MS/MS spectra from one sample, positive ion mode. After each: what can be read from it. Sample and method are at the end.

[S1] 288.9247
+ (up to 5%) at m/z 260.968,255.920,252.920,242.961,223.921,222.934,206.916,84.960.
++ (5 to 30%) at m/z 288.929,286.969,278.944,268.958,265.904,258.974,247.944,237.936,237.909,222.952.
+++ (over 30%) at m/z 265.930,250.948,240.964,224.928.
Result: Likely inorganic or metal-containing ion. (p = 0.80). It comes off at 8.4 min.

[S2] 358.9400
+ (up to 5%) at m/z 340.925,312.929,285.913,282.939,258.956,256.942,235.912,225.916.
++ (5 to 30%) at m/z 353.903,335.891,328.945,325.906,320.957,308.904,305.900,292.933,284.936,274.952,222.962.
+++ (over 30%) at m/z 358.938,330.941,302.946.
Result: Likely inorganic or metal-containing ion. (p = 0.80). It comes off at 8.3 min.

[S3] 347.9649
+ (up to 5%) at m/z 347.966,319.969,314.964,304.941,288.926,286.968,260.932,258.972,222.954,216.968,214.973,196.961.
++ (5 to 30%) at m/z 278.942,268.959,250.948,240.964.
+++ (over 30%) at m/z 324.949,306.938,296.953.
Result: Likely inorganic or metal-containing ion. (p = 0.80). It comes off at 8.3 min.

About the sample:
Instrument: Q-Exactive
Run type: blank
Title: Pseudonitzschia Metabolomes
